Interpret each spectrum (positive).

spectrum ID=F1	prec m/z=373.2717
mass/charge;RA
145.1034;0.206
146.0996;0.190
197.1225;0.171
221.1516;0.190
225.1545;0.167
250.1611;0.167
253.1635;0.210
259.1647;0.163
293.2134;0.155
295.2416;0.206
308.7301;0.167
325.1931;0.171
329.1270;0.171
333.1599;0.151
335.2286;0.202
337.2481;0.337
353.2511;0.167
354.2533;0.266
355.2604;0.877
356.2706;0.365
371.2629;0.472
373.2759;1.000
Ion formula probably C24H37O3+. A better scan would help confirm this. Observed at 275 s.

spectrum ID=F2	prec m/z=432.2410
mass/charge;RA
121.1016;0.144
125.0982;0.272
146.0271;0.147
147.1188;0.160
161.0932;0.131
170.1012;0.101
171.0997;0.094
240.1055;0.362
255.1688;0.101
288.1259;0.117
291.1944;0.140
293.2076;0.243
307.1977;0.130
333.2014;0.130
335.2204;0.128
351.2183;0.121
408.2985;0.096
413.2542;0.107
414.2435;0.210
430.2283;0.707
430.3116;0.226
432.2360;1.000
Small ions: 121.1016 C9H13+. Observed at 271 s.

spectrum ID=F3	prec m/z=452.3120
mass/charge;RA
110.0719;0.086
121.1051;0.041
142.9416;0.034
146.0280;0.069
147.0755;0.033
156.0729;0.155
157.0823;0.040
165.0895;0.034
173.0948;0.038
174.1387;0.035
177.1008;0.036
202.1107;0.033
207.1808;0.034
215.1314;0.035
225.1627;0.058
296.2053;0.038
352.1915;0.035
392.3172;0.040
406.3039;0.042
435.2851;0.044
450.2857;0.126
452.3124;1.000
Ion formula probably C24H42N3O5+. A better scan would help confirm this. Observed at 272 s.

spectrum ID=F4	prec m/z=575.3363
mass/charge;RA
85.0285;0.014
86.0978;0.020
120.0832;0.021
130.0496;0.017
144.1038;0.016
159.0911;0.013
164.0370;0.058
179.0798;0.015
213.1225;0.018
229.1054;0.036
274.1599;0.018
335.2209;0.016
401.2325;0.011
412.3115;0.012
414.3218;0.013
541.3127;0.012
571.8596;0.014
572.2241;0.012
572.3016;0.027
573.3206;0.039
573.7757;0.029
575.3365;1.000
Small ions: 159.0911 C10H11N2+, 130.0496 C5H8NO3+, 85.0285 C4H5O2+. Commonly read as 159.0911 (tryptophan immonium), though other structures fit. Observed at 275 s.

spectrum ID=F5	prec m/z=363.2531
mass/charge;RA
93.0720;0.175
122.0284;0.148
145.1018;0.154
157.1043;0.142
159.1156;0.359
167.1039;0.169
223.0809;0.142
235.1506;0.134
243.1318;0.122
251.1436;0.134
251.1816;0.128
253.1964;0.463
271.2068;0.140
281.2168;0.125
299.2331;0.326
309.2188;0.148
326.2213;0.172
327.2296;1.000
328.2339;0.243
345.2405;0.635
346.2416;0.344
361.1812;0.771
Small ions: 145.1018 C11H13+. Observed at 272 s.

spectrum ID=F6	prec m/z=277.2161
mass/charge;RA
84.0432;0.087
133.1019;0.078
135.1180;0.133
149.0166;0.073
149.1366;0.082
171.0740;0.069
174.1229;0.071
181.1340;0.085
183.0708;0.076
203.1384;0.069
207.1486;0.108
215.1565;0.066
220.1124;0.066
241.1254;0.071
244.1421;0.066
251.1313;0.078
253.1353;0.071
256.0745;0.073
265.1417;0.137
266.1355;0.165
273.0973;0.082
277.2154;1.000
Ion formula probably C18H29O2+. Observed at 272 s.

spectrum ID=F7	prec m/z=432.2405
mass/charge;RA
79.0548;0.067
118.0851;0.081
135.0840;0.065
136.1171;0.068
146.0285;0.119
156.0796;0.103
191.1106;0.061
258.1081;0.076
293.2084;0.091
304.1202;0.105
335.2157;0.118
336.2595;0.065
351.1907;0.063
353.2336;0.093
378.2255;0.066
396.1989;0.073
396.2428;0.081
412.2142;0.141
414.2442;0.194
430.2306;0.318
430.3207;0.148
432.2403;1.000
Small ions: 79.0548 C6H7+. Observed at 269 s.

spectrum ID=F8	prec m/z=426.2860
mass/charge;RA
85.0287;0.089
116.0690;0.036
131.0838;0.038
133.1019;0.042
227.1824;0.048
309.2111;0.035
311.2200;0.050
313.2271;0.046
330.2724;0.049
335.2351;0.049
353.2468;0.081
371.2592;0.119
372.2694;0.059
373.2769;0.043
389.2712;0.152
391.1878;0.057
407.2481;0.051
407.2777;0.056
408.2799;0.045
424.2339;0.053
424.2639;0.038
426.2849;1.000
Small ions: 133.1019 C10H13+, 85.0287 C4H5O2+. Observed at 276 s.

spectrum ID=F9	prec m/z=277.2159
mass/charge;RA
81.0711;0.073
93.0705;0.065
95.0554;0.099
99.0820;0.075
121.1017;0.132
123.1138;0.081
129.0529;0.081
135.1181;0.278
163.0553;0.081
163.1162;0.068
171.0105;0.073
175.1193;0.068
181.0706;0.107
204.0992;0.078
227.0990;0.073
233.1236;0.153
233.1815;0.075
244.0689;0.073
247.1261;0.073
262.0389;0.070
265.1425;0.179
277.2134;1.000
Small ions: 121.1017 C9H13+, 93.0705 C7H9+. Observed at 267 s.

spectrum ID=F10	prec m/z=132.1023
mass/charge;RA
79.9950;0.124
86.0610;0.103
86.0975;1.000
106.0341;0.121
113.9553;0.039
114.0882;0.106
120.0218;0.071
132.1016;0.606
C6H14NO2+; most likely C6H13NO2 as [M+H]+. No structure assigned. Confidence 0.74. Observed at 272 s.
Annotated peaks: 86.0610 = C4H8NO+ loss of C2H6O; 86.0975 = C5H12N+ loss of CH2O2; 132.1016 = C6H14NO2+ (precursor)
Candidates for C6H13NO2 [M+H]+, with the chance of each: Leucine, CC(C)CC(N)C(=O)O (0.10); other (0.90)

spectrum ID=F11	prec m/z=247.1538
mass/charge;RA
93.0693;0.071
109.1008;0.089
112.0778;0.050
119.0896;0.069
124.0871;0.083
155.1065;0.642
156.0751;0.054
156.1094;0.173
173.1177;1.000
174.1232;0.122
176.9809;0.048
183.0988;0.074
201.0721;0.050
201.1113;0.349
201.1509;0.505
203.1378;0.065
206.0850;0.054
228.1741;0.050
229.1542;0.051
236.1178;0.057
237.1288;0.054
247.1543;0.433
C12H23O5+; most likely C12H22O5 as [M+H]+. No structure assigned. A better scan would help confirm this. Confidence 0.76. Observed at 271 s.
Annotated peaks: 93.0693 = C7H9+; 109.1008 = C8H13+; 155.1065 = C9H15O2+ loss of C3H8O3; 173.1177 = C9H17O3+ loss of C3H6O2; 247.1543 = C12H23O5+ (precursor)

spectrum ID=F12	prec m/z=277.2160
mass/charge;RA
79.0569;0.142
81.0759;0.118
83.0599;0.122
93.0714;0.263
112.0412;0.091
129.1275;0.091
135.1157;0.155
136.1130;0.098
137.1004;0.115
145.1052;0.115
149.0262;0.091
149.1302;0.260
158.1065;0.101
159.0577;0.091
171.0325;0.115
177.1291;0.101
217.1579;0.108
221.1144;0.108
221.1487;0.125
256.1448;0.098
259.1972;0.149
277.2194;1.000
Unknown. Observed at 274 s.

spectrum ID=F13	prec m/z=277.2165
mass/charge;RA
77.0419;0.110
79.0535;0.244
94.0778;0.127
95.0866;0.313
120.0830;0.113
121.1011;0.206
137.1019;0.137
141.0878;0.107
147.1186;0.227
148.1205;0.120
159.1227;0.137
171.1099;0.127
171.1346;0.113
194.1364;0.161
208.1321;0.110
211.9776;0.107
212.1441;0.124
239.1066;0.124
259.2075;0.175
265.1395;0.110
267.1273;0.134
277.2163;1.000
Ion formula probably C18H29O2+. Observed at 273 s.

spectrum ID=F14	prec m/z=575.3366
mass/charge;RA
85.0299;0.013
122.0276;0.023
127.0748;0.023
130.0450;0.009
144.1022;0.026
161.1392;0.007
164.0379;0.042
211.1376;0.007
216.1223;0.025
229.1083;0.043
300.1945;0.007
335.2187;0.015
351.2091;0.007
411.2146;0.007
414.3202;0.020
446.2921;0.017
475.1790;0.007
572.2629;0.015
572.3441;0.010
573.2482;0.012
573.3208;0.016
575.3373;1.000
Small ions: 161.1392 C6H17N4O+, 144.1022 C7H14NO2+. Observed at 274 s.

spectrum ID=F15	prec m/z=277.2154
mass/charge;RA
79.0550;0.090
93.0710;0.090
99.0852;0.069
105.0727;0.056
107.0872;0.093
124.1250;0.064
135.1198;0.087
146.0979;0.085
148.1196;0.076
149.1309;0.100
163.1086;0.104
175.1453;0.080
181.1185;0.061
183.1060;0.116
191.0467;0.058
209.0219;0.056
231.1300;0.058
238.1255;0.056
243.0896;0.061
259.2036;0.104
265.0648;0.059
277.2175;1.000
Ion formula probably C18H29O2+. Observed at 269 s.

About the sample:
Organism: Mus musculus
Instrument: maXis
Preparation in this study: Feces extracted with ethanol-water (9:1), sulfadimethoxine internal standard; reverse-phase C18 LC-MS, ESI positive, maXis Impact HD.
Extract: ethanol-water (9:1)
Material: feces
Treatment: high-fat diet
Genotype: wild type
Antibiotics: none
Health: obese only
Strain: C57Bl/6
Method: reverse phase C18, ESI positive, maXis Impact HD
Time: 6 months
Data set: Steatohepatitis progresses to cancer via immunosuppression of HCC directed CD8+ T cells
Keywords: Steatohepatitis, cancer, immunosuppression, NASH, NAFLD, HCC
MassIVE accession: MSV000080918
